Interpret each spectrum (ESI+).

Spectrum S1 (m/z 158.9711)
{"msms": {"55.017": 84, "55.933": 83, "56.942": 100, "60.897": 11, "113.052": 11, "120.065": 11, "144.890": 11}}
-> Reads as iron adduct ion (FeC4H7O3+). This scan alone may not settle the call. (p = 0.90). Observed at 26.5 min. Collision energy 20.

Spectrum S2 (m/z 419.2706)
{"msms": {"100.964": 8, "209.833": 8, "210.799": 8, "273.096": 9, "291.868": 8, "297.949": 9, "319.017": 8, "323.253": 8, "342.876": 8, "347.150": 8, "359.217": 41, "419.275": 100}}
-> Best ion formula, uncertain: C23H40NaO5+. Another ion of the same compound would help confirm this. Observed at 26.5 min. Collision energy 20.

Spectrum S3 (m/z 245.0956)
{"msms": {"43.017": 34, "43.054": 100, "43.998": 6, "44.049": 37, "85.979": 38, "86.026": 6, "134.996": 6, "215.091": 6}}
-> By mass alone: 44.049 C2H6N+, 43.054 C3H7+, 43.017 C2H3O+. The spectrum may be mixed. Observed at 26.5 min. Collision energy 20.

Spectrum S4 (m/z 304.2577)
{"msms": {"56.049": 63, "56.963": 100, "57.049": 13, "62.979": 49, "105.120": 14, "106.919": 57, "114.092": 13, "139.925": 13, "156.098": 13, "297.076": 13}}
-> Best ion formula, uncertain: C18H35NNaO+. Another ion of the same compound would help confirm this. Some main peaks are unassigned, so the spectrum may be mixed. Observed at 26.5 min. Collision energy 20.

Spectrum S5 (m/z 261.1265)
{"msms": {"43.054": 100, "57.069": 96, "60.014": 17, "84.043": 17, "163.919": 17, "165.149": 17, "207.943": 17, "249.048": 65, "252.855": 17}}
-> Best ion formula, uncertain: C10H22NaO6+. Another ion of the same compound would help confirm this. (p = 0.66). Observed at 26.5 min. Collision energy 20.

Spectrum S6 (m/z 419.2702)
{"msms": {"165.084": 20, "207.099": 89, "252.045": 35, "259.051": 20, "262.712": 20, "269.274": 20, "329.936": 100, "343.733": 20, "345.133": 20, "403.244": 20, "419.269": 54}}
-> Best ion formula, uncertain: C23H40NaO5+. Another ion of the same compound would help confirm this. Some main peaks are unassigned, so the spectrum may be mixed. Observed at 26.5 min. Collision energy 20.

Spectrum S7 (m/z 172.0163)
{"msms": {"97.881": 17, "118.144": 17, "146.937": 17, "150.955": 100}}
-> Likely inorganic or metal-containing ion. (p = 0.65). Observed at 26.5 min. Collision energy 20.

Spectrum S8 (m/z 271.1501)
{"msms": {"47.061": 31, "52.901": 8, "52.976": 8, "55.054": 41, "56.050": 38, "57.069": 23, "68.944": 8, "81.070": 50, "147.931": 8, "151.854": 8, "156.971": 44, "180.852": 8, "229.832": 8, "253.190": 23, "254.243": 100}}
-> By mass alone: 81.070 C6H9+, 57.069 C4H9+, 56.050 C3H6N+, 55.054 C4H7+. Observed at 26.5 min. Collision energy 20.

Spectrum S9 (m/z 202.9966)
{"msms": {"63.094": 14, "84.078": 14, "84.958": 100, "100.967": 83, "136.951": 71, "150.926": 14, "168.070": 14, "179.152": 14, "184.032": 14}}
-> Likely inorganic or metal-containing ion. (p = 0.65). Observed at 26.5 min. Collision energy 20.

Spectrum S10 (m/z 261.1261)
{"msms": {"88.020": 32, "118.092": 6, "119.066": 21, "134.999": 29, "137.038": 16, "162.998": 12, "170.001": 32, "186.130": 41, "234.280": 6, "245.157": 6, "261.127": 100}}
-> Best ion formula, uncertain: C10H22NaO6+. Another ion of the same compound would help confirm this. Some main peaks are unassigned, so the spectrum may be mixed. Observed at 26.5 min. Collision energy 20.

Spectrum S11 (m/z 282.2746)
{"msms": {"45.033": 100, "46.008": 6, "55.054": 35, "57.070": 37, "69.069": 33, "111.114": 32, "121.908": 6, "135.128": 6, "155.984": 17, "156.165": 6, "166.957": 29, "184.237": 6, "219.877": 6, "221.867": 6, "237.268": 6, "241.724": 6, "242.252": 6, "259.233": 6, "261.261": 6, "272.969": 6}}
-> Composition C18H36NO+; not identified further. This scan alone may not settle the call. (p = 0.91). Observed at 26.5 min. Collision energy 20.

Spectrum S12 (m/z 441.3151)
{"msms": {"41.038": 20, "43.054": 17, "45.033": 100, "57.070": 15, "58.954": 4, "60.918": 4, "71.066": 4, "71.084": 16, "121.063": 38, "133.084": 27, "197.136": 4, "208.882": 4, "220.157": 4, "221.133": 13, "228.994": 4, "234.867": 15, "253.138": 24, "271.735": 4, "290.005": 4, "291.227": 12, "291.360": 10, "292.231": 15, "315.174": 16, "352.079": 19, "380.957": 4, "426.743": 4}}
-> By mass alone: 71.084 C5H11+, 57.070 C4H9+, 45.033 C2H5O+, 43.054 C3H7+, 41.038 C3H5+. Observed at 26.5 min. Collision energy 20.

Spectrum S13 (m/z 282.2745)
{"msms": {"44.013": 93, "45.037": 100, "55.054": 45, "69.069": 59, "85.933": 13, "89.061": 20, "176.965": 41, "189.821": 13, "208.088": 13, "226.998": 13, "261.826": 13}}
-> Best ion formula, uncertain: C18H36NO+. This scan alone may not settle the call. Some main peaks are unassigned, so the spectrum may be mixed. Observed at 26.5 min. Collision energy 20.

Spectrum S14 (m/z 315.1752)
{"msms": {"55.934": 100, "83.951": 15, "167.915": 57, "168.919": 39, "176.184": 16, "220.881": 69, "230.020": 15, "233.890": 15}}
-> Best ion formula, uncertain: C14H28NaO6+. Some main peaks are unassigned, so the spectrum may be mixed. Observed at 26.5 min. Collision energy 20.

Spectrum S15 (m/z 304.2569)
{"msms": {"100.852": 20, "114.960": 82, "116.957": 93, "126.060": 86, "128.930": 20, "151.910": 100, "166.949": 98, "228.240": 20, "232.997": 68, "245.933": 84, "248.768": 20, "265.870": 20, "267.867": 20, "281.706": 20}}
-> Best ion formula, uncertain: C18H35NNaO+. Another ion of the same compound would help confirm this. Some main peaks are unassigned, so the spectrum may be mixed. Observed at 26.5 min. Collision energy 20.

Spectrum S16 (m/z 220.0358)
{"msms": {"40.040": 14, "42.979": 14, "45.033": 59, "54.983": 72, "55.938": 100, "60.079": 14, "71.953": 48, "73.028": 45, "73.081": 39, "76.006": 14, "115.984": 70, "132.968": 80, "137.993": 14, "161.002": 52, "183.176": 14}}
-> Likely inorganic or metal-containing ion. This scan alone may not settle the call. (p = 0.77). Observed at 26.6 min. Collision energy 20.

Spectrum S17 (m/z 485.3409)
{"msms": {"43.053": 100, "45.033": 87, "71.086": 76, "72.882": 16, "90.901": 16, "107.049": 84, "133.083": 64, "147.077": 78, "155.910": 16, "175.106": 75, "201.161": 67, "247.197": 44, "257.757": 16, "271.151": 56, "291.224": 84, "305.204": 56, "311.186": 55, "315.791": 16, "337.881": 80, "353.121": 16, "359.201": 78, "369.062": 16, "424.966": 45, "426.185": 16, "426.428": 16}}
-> By mass alone: 71.086 C5H11+, 45.033 C2H5O+, 43.053 C3H7+. Observed at 26.6 min. Collision energy 20.

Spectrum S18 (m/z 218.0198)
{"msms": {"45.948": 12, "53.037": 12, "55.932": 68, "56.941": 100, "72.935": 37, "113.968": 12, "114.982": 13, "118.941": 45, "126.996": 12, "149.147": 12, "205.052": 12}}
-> Likely inorganic or metal-containing ion. (p = 0.80). Observed at 26.6 min. Collision energy 20.

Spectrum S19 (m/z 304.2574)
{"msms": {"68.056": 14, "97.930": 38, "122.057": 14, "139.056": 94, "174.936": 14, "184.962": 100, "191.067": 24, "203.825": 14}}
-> Best ion formula, uncertain: C18H35NNaO+. Another ion of the same compound would help confirm this. Some main peaks are unassigned, so the spectrum may be mixed. Observed at 26.6 min. Collision energy 20.

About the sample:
Organism: Homo sapiens
Instrument: Bruker TIMS tof MS
Study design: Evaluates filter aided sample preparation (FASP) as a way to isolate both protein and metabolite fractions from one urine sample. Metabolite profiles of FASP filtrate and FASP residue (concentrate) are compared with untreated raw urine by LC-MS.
Extract: untreated raw urine
Material: urine
Sample metadata: factor: Metabolite peak Area; chromatography: Reversed phase; Bruker Intensity Solo 1.8 C18-2 (2.1 × 100 mm 1.8 μm 90 Å)
Title: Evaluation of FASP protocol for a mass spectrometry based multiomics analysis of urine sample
